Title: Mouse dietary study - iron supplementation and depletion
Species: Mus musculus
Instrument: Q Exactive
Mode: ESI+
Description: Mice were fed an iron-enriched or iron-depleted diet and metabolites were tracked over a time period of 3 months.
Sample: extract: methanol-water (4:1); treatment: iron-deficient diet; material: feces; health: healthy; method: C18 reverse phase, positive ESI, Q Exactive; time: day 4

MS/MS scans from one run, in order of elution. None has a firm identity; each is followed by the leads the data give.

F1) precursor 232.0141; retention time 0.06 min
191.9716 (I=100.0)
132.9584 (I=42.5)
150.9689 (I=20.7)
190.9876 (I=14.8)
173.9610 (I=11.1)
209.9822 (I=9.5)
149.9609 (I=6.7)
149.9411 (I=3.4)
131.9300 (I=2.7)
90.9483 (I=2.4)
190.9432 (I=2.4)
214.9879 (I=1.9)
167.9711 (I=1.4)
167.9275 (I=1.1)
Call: Reads as inorganic or metal-containing ion. Estimated probability 0.80.

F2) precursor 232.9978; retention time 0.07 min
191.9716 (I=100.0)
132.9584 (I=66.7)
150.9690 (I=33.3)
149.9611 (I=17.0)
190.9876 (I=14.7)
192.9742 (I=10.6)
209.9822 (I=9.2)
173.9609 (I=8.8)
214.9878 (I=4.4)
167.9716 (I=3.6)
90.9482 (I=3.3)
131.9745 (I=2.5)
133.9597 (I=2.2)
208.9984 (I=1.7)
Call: Reads as inorganic or metal-containing ion. Estimated probability 0.80.

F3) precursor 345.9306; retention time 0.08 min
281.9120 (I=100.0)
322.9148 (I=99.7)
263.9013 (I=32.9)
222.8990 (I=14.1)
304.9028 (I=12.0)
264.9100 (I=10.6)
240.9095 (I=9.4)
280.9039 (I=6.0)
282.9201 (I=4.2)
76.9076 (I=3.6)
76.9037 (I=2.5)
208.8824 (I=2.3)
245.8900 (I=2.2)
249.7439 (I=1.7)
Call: Reads as inorganic or metal-containing ion. Estimated probability 0.80.

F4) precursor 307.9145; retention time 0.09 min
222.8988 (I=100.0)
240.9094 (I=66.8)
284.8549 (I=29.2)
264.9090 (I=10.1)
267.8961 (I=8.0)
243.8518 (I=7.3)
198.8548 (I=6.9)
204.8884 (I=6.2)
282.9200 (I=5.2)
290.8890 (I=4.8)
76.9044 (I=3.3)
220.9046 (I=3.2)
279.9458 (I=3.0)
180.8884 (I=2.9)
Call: Reads as inorganic or metal-containing ion. Estimated probability 0.80.

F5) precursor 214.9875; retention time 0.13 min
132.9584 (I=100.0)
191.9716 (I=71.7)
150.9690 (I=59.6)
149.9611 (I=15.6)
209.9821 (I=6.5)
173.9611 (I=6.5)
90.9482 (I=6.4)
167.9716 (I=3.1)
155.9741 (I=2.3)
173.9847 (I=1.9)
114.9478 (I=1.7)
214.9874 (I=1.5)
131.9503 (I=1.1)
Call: Reads as inorganic or metal-containing ion. Estimated probability 0.80.

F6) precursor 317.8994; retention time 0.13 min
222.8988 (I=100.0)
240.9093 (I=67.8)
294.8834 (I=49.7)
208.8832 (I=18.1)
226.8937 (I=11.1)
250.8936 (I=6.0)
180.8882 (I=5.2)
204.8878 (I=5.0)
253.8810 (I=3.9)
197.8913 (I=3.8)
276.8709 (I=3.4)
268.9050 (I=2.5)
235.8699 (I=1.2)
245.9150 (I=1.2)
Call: Reads as inorganic or metal-containing ion. Estimated probability 0.80.

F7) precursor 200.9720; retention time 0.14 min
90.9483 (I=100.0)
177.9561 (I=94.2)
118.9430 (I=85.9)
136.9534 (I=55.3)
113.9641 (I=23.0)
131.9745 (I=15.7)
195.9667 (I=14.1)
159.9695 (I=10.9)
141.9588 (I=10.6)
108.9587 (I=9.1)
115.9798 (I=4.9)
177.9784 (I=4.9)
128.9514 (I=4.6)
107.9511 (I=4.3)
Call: Reads as inorganic or metal-containing ion. Estimated probability 0.80.

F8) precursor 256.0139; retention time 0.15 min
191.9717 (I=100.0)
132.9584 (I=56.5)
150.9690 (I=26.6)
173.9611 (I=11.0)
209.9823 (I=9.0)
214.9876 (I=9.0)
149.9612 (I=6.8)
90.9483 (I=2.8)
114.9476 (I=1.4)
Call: Reads as inorganic or metal-containing ion. Estimated probability 0.80.

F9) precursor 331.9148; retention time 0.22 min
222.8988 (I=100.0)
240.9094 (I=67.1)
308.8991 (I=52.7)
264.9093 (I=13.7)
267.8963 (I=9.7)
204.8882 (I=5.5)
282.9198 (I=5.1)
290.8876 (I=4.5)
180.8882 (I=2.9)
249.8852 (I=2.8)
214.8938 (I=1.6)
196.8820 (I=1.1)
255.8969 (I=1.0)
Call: Reads as inorganic or metal-containing ion. Estimated probability 0.80.

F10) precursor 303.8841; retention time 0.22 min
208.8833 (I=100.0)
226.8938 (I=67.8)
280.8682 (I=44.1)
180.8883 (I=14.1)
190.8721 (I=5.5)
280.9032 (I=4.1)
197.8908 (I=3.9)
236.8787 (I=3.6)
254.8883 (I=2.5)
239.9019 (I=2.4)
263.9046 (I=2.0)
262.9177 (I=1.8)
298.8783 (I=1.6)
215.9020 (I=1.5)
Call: Reads as inorganic or metal-containing ion. Estimated probability 0.80.

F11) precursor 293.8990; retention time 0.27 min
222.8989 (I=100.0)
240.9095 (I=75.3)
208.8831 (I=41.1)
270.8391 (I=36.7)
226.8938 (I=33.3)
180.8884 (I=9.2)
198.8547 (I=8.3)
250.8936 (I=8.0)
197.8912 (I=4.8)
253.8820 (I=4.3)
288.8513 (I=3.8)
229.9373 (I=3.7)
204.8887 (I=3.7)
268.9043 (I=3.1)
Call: Reads as inorganic or metal-containing ion. Estimated probability 0.80.

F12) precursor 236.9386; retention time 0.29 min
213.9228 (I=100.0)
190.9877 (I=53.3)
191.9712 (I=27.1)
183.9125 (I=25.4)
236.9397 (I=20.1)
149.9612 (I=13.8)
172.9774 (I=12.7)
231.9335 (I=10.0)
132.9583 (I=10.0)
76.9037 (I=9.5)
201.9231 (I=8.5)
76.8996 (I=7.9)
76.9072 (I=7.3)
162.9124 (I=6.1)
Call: Reads as inorganic or metal-containing ion. Estimated probability 0.80.

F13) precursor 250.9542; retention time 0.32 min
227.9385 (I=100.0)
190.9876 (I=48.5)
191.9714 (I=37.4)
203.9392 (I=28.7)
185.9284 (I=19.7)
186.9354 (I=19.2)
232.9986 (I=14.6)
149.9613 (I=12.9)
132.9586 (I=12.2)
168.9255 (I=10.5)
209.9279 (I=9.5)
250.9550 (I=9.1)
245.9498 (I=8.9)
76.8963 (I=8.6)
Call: Reads as inorganic or metal-containing ion. Estimated probability 0.80.

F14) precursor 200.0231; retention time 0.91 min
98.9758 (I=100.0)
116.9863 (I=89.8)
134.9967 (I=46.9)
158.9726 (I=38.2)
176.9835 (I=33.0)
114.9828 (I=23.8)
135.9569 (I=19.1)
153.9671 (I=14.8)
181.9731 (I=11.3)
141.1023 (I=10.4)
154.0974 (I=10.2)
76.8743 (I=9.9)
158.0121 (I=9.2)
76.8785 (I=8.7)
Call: Reads as inorganic or metal-containing ion. Estimated probability 0.80.

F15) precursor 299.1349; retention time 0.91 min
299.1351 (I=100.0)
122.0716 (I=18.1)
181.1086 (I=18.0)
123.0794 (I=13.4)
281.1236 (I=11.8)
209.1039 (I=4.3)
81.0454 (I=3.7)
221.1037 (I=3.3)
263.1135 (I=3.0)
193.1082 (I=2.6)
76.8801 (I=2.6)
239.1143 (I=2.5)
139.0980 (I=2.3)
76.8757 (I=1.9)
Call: Likely formula C12H18N4O5 ([M+H]+, ion C12H19N4O5+). Estimated probability 0.81.
Fragment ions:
  81.0454 C4H5N2+
  122.0716 C6H8N3+ loss of C6H11NO5
  123.0794 C6H9N3+•
  139.0980 C6H11N4+ loss of C6H8O5
  209.1039 C9H13N4O2+ loss of C3H6O3
  221.1037 C10H13N4O2+ loss of C2H6O3
  239.1143 C10H15N4O3+ loss of C2H4O2
  299.1351 C12H19N4O5+ (precursor)

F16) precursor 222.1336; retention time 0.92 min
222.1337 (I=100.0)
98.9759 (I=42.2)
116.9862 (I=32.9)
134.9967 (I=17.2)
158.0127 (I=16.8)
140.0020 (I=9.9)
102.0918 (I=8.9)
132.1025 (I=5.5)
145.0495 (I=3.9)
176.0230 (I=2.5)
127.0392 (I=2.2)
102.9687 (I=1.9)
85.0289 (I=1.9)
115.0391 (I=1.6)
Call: Low-mass fragments fit 132.1025 C6H14NO2+, 102.0918 C5H12NO+.

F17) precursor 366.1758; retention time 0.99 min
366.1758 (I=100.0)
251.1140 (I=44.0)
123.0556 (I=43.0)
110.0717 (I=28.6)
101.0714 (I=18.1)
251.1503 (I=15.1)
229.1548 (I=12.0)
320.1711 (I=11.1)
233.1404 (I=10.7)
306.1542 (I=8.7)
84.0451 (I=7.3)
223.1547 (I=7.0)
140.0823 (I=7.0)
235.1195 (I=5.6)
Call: Losses from the precursor: CH2O2 to 320.1711. Low-mass fragments fit 140.0823 C6H10N3O+, 123.0556 C6H7N2O+, 110.0717 C5H8N3+, 101.0714 C4H9N2O+, 84.0451 C4H6NO+.

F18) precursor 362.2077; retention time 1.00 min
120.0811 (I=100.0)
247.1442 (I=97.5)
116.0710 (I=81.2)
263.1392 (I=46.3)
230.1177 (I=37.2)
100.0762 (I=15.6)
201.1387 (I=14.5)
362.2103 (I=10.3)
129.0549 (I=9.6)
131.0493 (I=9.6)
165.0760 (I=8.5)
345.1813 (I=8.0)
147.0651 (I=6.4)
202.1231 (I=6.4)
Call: Tentatively Val-Phe-Pro, CC(C)C(N)C(=O)NC(Cc1ccccc1)C(=O)N1CCCC1C(=O)O or a related isomer (C19H27N3O4, [M+H]+). Class: Carboxylic acids and derivatives. Estimated probability 0.52.
Fragment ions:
  100.0762 C5H10NO+
  116.0710 C5H10NO2+
  120.0811 C8H10N+
  129.0549 C6H9O3+
  131.0493 C9H7O+
  147.0651 C6H11O4+
  201.1387 C13H17N2+ loss of C6H11NO4
  202.1231 C13H16NO+ loss of C6H12N2O3
  230.1177 C14H16NO2+ loss of C5H12N2O2
  247.1442 C14H19N2O2+ loss of C5H9NO2
  263.1392 C14H19N2O3+ loss of C5H9NO
  345.1813 C19H25N2O4+ loss of NH3
  362.2103 C19H28N3O4+ (precursor)

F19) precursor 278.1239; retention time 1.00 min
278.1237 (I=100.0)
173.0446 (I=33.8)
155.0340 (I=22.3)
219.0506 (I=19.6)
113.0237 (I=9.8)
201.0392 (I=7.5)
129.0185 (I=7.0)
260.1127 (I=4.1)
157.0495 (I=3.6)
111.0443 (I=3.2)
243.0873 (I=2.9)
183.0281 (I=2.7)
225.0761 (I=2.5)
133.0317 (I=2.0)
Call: [M]+ of C11H20NO7; best candidate, uncertain: C[N+](C)(C)CCOC(=O)CC(O)(CC(=O)O)C(=O)O. Estimated probability 0.57.
Possible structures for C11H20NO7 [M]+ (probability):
  C[N+](C)(C)CCOC(=O)CC(O)(CC(=O)O)C(=O)O (0.57)
  C[N+](C)(C)CCOC(=O)C(O)(CC(=O)O)CC(=O)O (0.12)
  C[N+](C)(C)CCOC(=O)CC(C(=O)O)C(O)C(=O)O (0.06)
  something else (0.25)
Fragment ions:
  111.0443 C6H7O2+ loss of C5H13NO5
  113.0237 C5H5O3+ loss of C6H15NO4
  129.0185 C5H5O4+ loss of C6H15NO3
  157.0495 C7H9O4+ loss of C4H11NO3
  173.0446 C7H9O5+ loss of C4H11NO2
  201.0392 C8H9O6+ loss of C3H11NO
  219.0506 C8H11O7+ loss of C3H9N
  225.0761 C11H13O5+ loss of 2 H2O + NH3
  243.0873 C11H15O6+ loss of H2O + NH3
  260.1127 C11H18NO6+ loss of H2O
  278.1237 C11H20NO7+ (precursor)

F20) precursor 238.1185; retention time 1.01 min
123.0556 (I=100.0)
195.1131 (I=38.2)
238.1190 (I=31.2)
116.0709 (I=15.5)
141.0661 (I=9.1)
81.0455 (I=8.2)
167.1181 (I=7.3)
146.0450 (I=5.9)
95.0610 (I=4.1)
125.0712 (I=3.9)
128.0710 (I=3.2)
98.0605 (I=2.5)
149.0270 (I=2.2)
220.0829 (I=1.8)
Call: Likely formula C11H15N3O3 ([M+H]+, ion C11H16N3O3+). Class: Carboxylic acids and derivatives. Estimated probability 0.83.
Possible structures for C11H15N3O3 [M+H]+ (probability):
  O=C(O)C1CCCN1C(=O)CCc1c[nH]cn1 (in silico) (0.20)
  something else (0.80)
Fragment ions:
  81.0455 C4H5N2+ loss of C7H11NO3
  95.0610 C5H7N2+ loss of C6H9NO3
  116.0709 C5H10NO2+ loss of C6H6N2O
  123.0556 C6H7N2O+ loss of C5H9NO2
  141.0661 C6H9N2O2+ loss of C5H7NO
  167.1181 C9H15N2O+ loss of C2HNO2
  195.1131 C10H15N2O2+ loss of HNCO
  238.1190 C11H16N3O3+ (precursor)

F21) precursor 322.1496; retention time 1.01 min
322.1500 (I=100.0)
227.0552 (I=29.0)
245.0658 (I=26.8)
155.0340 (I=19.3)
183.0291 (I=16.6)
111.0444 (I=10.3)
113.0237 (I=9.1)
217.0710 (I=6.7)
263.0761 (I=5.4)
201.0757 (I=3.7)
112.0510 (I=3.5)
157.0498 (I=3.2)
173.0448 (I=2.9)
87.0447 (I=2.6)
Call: Tentative composition C13H24NO8+. Estimated probability 0.75.
Fragment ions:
  87.0447 C4H7O2+
  111.0444 C6H7O2+
  113.0237 C5H5O3+
  155.0340 C7H7O4+ loss of C6H17NO4
  157.0498 C7H9O4+ loss of C6H15NO4
  173.0448 C7H9O5+ loss of C6H15NO3
  201.0757 C9H13O5+ loss of C4H11NO3
  217.0710 C9H13O6+ loss of C4H11NO2
  227.0552 C10H11O6+ loss of C3H13NO2
  245.0658 C10H13O7+ loss of C3H11NO
  263.0761 C10H15O8+ loss of C3H9N
  322.1500 C13H24NO8+ (precursor)

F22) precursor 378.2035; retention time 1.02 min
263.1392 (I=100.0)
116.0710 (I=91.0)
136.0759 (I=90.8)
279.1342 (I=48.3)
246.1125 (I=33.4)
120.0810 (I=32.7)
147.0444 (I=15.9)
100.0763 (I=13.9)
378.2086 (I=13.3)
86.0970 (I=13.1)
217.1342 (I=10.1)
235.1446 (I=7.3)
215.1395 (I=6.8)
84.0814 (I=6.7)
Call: Tentatively Val-Tyr-Pro, CC(C)C(N)C(=O)NC(Cc1ccc(O)cc1)C(=O)N1CCCC1C(=O)O or a related isomer (C19H27N3O5, [M+H]+). Class: Carboxylic acids and derivatives. Estimated probability 0.52.
Possible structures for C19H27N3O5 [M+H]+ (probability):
  Val-Tyr-Pro, CC(C)C(N)C(=O)NC(Cc1ccc(O)cc1)C(=O)N1CCCC1C(=O)O (0.13)
  NCCCCC(=O)NC(Cc1ccc(O)cc1)C(=O)N1CCCC1C(=O)O (in silico) (0.11)
  Tyr-Val-Pro, CC(C)C(NC(=O)C(N)Cc1ccc(O)cc1)C(=O)N1CCCC1C(=O)O (0.07)
  something else (0.69)
Fragment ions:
  84.0814 C5H10N+
  86.0970 C5H12N+
  100.0763 C5H10NO+
  116.0710 C5H10NO2+
  120.0810 C8H10N+
  136.0759 C8H10NO+
  147.0444 C9H7O2+
  215.1395 C10H19N2O3+ loss of C9H9NO2
  217.1342 C13H17N2O+ loss of C6H11NO4
  235.1446 C13H19N2O2+ loss of C6H9NO3
  246.1125 C14H16NO3+ loss of C5H12N2O2
  263.1392 C14H19N2O3+ loss of C5H9NO2
  279.1342 C14H19N2O4+ loss of C5H9NO

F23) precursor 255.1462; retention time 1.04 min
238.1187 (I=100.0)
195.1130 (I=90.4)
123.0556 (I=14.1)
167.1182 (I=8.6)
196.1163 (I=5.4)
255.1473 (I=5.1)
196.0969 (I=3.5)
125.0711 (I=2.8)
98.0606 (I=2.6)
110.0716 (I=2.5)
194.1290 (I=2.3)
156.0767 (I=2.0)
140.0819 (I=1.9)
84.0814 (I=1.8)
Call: Likely formula C11H18N4O3 ([M+H]+, ion C11H19N4O3+). Estimated probability 0.76.
Possible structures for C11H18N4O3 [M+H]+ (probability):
  NC(=O)NCCCC1NC(=O)C2CCCN2C1=O (in silico) (0.22)
  something else (0.78)
Fragment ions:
  123.0556 C6H7N2O+ loss of C5H12N2O2
  167.1182 C9H15N2O+ loss of C2H4N2O2
  195.1130 C10H15N2O2+ loss of CH4N2O
  238.1187 C11H16N3O3+ loss of NH3
  255.1473 C11H19N4O3+ (precursor)

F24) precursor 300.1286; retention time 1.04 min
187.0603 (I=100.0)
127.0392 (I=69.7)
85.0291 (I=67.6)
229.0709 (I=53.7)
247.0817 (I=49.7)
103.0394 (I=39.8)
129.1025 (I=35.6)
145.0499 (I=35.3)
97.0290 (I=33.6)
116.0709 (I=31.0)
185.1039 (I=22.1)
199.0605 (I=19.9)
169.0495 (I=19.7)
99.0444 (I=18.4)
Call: Ion formula C10H22NO9+; adduct and structure open. This scan alone may not settle the call. Estimated probability 0.92.
Fragment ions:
  85.0291 C4H5O2+
  97.0290 C5H5O2+
  99.0444 C5H7O2+
  103.0394 C4H7O3+ loss of C6H15NO6
  127.0392 C6H7O3+ loss of C4H15NO6
  145.0499 C6H9O4+ loss of C4H13NO5
  169.0495 C8H9O4+ loss of C2H13NO5
  187.0603 C8H11O5+ loss of C2H11NO4
  199.0605 C9H11O5+ loss of CH11NO4
  229.0709 C10H13O6+ loss of H9NO3
  247.0817 C10H15O7+ loss of 2 H2O + NH3

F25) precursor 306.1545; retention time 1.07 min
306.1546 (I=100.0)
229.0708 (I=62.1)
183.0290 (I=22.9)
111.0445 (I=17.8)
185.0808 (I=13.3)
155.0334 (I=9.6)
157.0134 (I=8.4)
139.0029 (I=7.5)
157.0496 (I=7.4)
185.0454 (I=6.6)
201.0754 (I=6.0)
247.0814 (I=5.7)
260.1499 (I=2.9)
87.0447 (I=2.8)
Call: Tentative composition C13H24NO7+. Estimated probability 0.81.
Fragment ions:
  87.0447 C4H7O2+
  111.0445 C6H7O2+ loss of C7H17NO5
  155.0334 C7H7O4+ loss of C6H17NO3
  157.0134 C6H5O5+ loss of C7H19NO2
  157.0496 C7H9O4+ loss of C6H15NO3
  185.0808 C9H13O4+ loss of C4H11NO3
  201.0754 C9H13O5+ loss of C4H11NO2
  229.0708 C10H13O6+ loss of C3H11NO
  247.0814 C10H15O7+ loss of C3H9N
  260.1499 C12H22NO5+ loss of CH2O2
  306.1546 C13H24NO7+ (precursor)

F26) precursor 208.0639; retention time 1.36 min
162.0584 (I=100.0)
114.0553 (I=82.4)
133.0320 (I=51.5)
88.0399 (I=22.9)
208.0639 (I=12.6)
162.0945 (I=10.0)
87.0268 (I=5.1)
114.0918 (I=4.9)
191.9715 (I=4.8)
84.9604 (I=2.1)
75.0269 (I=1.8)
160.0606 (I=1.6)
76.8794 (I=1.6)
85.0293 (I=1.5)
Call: [M+H]+ of C7H13NO4S, probably 2-(carboxymethylamino)-4-methylsulfanylbutanoic acid, CSCCC(NCC(=O)O)C(=O)O. Class: Carboxylic acids and derivatives. Estimated probability 0.74.
Possible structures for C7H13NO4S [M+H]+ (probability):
  2-(carboxymethylamino)-4-methylsulfanylbutanoic acid, CSCCC(NCC(=O)O)C(=O)O (0.74)
  something else (0.26)
Fragment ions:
  87.0268 C4H7S+ loss of C3H7NO4
  88.0399 C3H6NO2+ loss of C4H8O2S
  114.0553 C5H8NO2+ loss of C2H6O2S
  114.0918 C6H12NO+ loss of CH2O3S
  133.0320 C5H9O2S+ (*C(CCSC)C(=O)O)
  162.0584 C6H12NO2S+ loss of CH2O2
  208.0639 C7H14NO4S+ (precursor)

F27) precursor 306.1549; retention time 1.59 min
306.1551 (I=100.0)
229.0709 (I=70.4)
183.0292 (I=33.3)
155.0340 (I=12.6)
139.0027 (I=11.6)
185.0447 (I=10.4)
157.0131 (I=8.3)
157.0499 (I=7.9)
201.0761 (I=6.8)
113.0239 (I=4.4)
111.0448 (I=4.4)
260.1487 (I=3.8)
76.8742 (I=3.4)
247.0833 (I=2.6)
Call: Tentative composition C13H24NO7+. Estimated probability 0.71.
Fragment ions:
  111.0448 C6H7O2+ loss of C7H17NO5
  113.0239 C5H5O3+ loss of C8H19NO4
  155.0340 C7H7O4+ loss of C6H17NO3
  157.0131 C6H5O5+ loss of C7H19NO2
  157.0499 C7H9O4+ loss of C6H15NO3
  201.0761 C9H13O5+ loss of C4H11NO2
  229.0709 C10H13O6+ loss of C3H11NO
  306.1551 C13H24NO7+ (precursor)

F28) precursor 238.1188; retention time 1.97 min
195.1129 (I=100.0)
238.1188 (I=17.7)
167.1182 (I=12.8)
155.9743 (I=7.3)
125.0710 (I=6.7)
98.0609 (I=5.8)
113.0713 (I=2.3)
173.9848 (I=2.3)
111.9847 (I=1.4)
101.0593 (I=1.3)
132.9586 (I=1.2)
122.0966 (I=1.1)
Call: Tentative formulas, best first: C11H16N3O3+ (73% of fragment height). The first would be C11H15N3O3 as [M+H]+. If C11H16N3O3+: main product ions: 195.1129 C10H15N2O2+, 167.1182 C9H15N2O+, 125.0710 C6H9N2O+, 98.0609 C5H8NO+. Losses from the precursor: HNCO to 195.1129.

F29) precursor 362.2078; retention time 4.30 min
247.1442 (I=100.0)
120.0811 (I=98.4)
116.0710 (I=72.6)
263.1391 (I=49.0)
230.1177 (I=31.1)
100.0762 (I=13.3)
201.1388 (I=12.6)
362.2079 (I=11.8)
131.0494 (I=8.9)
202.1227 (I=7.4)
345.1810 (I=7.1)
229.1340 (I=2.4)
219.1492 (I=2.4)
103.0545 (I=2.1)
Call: Tentatively Val-Phe-Pro, CC(C)C(N)C(=O)NC(Cc1ccccc1)C(=O)N1CCCC1C(=O)O or a related isomer (C19H27N3O4, [M+H]+). Class: Carboxylic acids and derivatives. Estimated probability 0.52.
Fragment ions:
  100.0762 C5H10NO+
  116.0710 C5H10NO2+
  120.0811 C8H10N+
  131.0494 C9H7O+
  201.1388 C13H17N2+ loss of C6H11NO4
  202.1227 C13H16NO+ loss of C6H12N2O3
  230.1177 C14H16NO2+ loss of C5H12N2O2
  247.1442 C14H19N2O2+ loss of C5H9NO2
  263.1391 C14H19N2O3+ loss of C5H9NO
  345.1810 C19H25N2O4+ loss of NH3
  362.2079 C19H28N3O4+ (precursor)
